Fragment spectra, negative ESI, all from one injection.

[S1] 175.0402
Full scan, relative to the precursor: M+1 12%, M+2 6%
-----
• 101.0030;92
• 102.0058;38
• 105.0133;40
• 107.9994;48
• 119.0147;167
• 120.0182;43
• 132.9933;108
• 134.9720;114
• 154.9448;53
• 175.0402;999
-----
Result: Likely calcium adduct ion: CaC4H11N2O3-. A better scan would help confirm this. tR 16.6 min. Energy setting: 12.

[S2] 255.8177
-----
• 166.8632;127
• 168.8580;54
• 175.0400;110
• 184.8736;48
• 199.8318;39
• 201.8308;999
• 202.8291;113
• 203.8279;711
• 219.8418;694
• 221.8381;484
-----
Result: Reads as inorganic or metal-containing ion. tR 15.5 min. Energy setting: 18.

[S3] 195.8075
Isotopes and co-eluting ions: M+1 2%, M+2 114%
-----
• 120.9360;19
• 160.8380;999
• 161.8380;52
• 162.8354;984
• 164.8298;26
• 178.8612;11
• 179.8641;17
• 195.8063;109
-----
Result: Reads as inorganic or metal-containing ion. tR 15.1 min. Energy setting: 13.2.

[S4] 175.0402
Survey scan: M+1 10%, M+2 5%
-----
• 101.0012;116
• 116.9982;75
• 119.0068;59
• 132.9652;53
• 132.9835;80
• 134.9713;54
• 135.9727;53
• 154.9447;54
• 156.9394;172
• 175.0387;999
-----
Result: No annotation. tR 16.0 min. Energy setting: 12.

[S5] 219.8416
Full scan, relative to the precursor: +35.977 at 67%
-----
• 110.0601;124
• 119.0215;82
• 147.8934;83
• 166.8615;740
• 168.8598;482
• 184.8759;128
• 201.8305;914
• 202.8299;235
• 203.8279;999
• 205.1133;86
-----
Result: Reads as inorganic or metal-containing ion. tR 16.0 min. Energy setting: 15.

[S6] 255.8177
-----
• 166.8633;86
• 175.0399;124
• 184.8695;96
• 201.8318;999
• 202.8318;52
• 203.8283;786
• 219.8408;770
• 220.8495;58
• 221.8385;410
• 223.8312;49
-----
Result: Reads as inorganic or metal-containing ion. tR 16.3 min. Energy setting: 18.

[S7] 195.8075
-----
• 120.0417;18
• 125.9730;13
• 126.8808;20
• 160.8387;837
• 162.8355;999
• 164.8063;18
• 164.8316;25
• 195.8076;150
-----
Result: Reads as inorganic or metal-containing ion. tR 16.0 min. Energy setting: 13.2.

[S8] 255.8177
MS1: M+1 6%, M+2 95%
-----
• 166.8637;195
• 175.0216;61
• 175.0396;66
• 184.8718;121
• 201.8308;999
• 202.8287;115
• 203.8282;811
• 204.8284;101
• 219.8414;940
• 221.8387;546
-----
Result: Reads as inorganic or metal-containing ion. tR 15.4 min. Energy setting: 18.

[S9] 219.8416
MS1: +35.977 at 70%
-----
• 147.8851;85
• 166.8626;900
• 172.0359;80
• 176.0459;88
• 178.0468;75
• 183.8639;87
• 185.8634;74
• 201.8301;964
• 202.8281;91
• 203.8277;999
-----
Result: Reads as inorganic or metal-containing ion. tR 14.7 min. Energy setting: 15.

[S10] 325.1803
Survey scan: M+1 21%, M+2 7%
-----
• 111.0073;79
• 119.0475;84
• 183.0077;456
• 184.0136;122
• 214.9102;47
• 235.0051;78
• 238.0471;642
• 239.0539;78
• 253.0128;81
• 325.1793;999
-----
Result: Tentative composition C21H25O3-. A better scan would help confirm this. tR 17.5 min. Energy setting: 24.

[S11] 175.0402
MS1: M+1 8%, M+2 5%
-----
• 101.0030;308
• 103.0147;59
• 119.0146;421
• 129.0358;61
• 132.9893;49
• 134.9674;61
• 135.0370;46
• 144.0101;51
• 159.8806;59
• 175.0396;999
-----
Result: Likely calcium adduct ion: CaC4H11N2O3-. A better scan would help confirm this. tR 16.9 min. Energy setting: 12.

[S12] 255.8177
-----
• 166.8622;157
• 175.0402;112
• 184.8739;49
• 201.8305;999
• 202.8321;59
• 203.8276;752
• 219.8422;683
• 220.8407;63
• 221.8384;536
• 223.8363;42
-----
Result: Reads as inorganic or metal-containing ion. tR 16.1 min. Energy setting: 18.

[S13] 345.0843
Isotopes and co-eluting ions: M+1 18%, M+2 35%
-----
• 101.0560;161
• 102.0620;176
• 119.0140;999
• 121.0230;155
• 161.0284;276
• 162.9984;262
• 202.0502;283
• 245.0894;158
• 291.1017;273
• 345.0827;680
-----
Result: Tentative formulas, best first: C12H17N4O6S- (score 0.10, explains 55%). tR 16.5 min. Energy setting: 25.

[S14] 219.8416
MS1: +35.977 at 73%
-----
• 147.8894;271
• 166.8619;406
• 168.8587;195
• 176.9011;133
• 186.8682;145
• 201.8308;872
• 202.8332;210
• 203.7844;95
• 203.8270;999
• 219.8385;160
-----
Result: Reads as inorganic or metal-containing ion. tR 15.3 min. Energy setting: 15.

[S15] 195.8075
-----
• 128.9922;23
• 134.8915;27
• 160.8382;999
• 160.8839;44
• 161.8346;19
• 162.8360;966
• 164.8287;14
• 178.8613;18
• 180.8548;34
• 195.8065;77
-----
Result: Reads as inorganic or metal-containing ion. tR 15.5 min. Energy setting: 13.2.

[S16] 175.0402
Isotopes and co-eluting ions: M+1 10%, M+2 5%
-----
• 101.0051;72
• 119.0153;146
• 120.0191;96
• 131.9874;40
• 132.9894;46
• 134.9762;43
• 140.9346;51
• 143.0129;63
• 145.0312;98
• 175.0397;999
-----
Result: Likely calcium adduct ion: CaC4H11N2O3-. A better scan would help confirm this. tR 17.3 min. Energy setting: 12.

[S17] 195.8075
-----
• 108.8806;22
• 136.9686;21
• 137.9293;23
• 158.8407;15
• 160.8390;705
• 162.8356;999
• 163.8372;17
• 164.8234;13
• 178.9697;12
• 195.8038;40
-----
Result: Reads as inorganic or metal-containing ion. tR 16.2 min. Energy setting: 13.2.

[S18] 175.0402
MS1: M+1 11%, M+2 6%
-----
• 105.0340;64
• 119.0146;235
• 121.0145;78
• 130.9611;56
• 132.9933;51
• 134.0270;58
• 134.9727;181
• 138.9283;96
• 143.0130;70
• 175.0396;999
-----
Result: Likely calcium adduct ion: CaC4H11N2O3-. A better scan would help confirm this. tR 15.5 min. Energy setting: 12.

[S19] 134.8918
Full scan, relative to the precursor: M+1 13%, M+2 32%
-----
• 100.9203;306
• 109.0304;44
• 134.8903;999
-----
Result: Reads as inorganic or metal-containing ion. A better scan would help confirm this. tR 17.3 min. Energy setting: 8.

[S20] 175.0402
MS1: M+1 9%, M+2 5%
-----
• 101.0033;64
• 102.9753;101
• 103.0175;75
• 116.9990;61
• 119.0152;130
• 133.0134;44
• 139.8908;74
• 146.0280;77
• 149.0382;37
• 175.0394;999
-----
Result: Likely calcium adduct ion: CaC4H11N2O3-. A better scan would help confirm this. tR 17.5 min. Energy setting: 12.

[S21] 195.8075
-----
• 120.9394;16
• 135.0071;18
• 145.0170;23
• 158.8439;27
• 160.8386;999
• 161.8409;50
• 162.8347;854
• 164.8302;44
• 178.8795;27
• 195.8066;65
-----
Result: Reads as inorganic or metal-containing ion. tR 15.6 min. Energy setting: 13.2.

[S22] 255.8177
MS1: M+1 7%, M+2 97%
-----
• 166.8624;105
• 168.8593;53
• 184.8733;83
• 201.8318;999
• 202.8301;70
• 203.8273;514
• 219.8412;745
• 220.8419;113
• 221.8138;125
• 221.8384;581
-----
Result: Reads as inorganic or metal-containing ion. tR 15.7 min. Energy setting: 18.

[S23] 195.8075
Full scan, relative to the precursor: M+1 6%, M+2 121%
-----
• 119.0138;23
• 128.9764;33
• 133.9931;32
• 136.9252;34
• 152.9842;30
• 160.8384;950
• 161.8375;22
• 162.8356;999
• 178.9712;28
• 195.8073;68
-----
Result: Reads as inorganic or metal-containing ion. tR 16.8 min. Energy setting: 13.2.

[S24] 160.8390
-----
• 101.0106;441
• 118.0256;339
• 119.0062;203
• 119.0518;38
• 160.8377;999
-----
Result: Reads as inorganic or metal-containing ion. A better scan would help confirm this. tR 15.1 min. Energy setting: 10.4.

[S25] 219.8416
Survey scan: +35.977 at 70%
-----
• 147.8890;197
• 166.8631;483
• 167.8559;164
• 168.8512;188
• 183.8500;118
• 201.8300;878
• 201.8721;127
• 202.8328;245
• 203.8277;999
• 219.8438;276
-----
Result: Reads as inorganic or metal-containing ion. tR 16.4 min. Energy setting: 15.

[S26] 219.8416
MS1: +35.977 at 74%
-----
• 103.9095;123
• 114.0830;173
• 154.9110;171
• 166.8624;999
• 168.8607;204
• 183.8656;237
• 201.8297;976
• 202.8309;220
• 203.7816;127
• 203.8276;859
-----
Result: Reads as inorganic or metal-containing ion. tR 15.7 min. Energy setting: 15.

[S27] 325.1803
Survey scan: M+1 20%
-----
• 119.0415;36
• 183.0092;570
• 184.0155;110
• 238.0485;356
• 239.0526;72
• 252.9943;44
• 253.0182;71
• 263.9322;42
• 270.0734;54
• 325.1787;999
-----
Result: Tentative composition C21H25O3-. A better scan would help confirm this. tR 17.2 min. Energy setting: 24.

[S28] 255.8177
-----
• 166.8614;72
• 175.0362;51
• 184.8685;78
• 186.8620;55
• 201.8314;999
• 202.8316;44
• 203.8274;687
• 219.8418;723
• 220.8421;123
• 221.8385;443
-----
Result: Reads as inorganic or metal-containing ion. tR 16.5 min. Energy setting: 18.

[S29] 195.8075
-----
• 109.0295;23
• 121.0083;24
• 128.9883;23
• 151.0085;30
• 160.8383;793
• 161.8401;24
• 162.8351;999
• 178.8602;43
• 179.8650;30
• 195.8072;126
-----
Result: Reads as inorganic or metal-containing ion. tR 16.6 min. Energy setting: 13.2.

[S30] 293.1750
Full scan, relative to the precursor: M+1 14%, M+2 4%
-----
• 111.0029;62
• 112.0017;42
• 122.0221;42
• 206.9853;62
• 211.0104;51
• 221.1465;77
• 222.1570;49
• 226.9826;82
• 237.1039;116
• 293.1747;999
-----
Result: Ion formula C17H25O4-; adduct and structure open. A better scan would help confirm this. tR 17.3 min. Energy setting: 21.

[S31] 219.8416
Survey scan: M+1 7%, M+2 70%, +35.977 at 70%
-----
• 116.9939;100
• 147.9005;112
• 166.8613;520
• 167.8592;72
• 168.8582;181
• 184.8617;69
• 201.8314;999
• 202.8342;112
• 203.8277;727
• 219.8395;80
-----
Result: Reads as inorganic or metal-containing ion. tR 15.1 min. Energy setting: 15.

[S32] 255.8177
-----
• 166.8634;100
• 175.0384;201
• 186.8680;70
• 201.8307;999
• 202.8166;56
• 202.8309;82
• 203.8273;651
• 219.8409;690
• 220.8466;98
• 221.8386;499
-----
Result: Reads as inorganic or metal-containing ion. tR 14.8 min. Energy setting: 18.

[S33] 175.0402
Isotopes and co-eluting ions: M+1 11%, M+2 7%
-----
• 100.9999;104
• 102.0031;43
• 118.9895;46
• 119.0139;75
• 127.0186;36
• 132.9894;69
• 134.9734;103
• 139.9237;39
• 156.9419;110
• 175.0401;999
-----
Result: Likely calcium adduct ion: CaC4H11N2O3-. A better scan would help confirm this. tR 16.8 min. Energy setting: 12.

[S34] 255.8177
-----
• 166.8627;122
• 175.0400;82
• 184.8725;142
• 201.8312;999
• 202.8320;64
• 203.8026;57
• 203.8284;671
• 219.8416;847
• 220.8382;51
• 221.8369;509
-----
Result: Reads as inorganic or metal-containing ion. tR 15.0 min. Energy setting: 18.

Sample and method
Source: Homo sapiens
MS platform: Agilent 6550 QTOF
Preparation in this study: Chloroform-methanol (2:1) extraction split into aqueous and organic fractions, reconstituted in methanol-water with reserpine internal standard; HILIC and RPLC on Agilent 6550 Q-TOF, positive and negative ionization.
Method: HILIC negative mode
Material: follicular fluid
Clinical group: unexplained infertility
This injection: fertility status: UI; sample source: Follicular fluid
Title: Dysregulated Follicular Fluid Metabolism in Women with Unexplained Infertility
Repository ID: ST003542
